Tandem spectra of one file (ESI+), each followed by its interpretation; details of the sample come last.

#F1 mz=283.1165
over 50%:
283.1161 [C12H20NaO6+ precursor]
5 to 20%:
265.1060 [C12H18NaO5+ loss of H2O]; 237.0744 [C10H14NaO5+ loss of C2H6O]; 225.1101 [C10H18NaO4+ loss of C2H2O2]; 223.0953 [C10H16NaO4+ loss of C2H4O2]; 139.0755 [C8H11O2+]; 89.0599 [C4H9O2+]
up to 5%:
225.0741 [C9H14NaO5+ loss of C3H6O]; 219.1017; 195.1004 [C9H16NaO3+ loss of C3H4O3]; 177.0909 [C11H13O2+]; 163.0749 [C10H11O2+]; 99.0443 [C5H7O2+]; 95.0494 [C6H7O+]
-> Tentative composition C12H20NaO6+. This scan alone may not settle the call. RT 1.0 min.

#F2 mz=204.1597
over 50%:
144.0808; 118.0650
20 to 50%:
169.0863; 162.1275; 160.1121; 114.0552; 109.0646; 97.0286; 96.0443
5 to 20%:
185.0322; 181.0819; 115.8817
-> Composition C10H22NO3+; not identified further. This scan alone may not settle the call. RT 1.1 min.

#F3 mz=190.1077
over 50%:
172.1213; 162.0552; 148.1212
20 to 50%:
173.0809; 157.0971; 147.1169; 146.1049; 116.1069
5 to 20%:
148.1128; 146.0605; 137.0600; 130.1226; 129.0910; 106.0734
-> Tentative composition C8H16NO4+. This scan alone may not settle the call. RT 1.1 min.

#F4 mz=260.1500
over 50%:
143.1070 [C8H15O2+]; 86.0603 [C4H8NO+]
20 to 50%:
224.1640; 125.0964 [C8H13O+]
5 to 20%:
242.1756; 225.1494; 225.0763; 207.1380; 179.0702 [C10H11O3+ loss of C2H11NO2]; 111.0805 [C7H11O+]; 109.1013 [C8H13+]; 99.0805 [C6H11O+]; 95.0858 [C7H11+]; 81.0704 [C6H9+]
-> Tentative composition C12H22NO5+. RT 1.1 min.

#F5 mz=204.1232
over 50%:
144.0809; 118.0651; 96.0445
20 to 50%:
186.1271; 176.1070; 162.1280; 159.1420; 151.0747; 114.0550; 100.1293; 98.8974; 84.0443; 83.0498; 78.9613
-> Tentative composition C9H18NO4+. RT 1.1 min.

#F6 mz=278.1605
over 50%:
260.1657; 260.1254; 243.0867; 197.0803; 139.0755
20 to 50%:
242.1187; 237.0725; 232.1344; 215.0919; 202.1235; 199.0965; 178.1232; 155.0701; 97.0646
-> Tentative composition C12H24NO6+. Another ion of the same compound would help confirm this. RT 1.2 min.

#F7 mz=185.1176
over 50%:
167.0705; 153.0548; 139.0756 [C8H11O2+ loss of C2H6O]; 125.0599 [C7H9O2+ loss of C3H8O]; 121.0651 [C8H9O+ loss of C2H8O2]; 111.0443 [C6H7O2+ loss of C4H10O]; 97.0650 [C6H9O+ loss of C4H8O2]
20 to 50%:
149.0600; 139.1120 [C9H15O+ loss of CH2O2]; 135.0442; 111.0806 [C7H11O+ loss of C3H6O2]; 99.0442 [C5H7O2+ loss of C5H10O]; 95.0857 [C7H11+ loss of C3H6O3]; 93.0701 [C7H9+ loss of C3H8O3]
-> Likely formula C10H16O3 ([M+H]+, ion C10H17O3+). RT 1.2 min.

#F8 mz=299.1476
over 50%:
299.1472 [C13H24NaO6+ precursor]
5 to 20%:
281.1368 [C13H22NaO5+ loss of H2O]; 251.1258 [C12H20NaO4+ loss of CH4O2]; 211.1313 [C10H20NaO3+ loss of C3H4O3]; 155.0682 [C6H12NaO3+]
up to 5%:
281.1009; 241.1062; 227.0591; 181.0854 [C10H13O3+]; 179.0706 [C10H11O3+]; 165.0917 [C10H13O2+]; 139.0755 [C8H11O2+]; 123.0807; 109.0650 [C7H9O+]
-> Tentative composition C13H24NaO6+. This scan alone may not settle the call. RT 1.3 min.

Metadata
Study organism: Homo sapiens
Acquired on: Q Exactive
Preparation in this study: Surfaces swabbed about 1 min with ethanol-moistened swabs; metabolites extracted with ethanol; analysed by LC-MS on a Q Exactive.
Extract: ethanol
Setting: house
Material: surface swab
Project: Homechem LCMS data
Keywords: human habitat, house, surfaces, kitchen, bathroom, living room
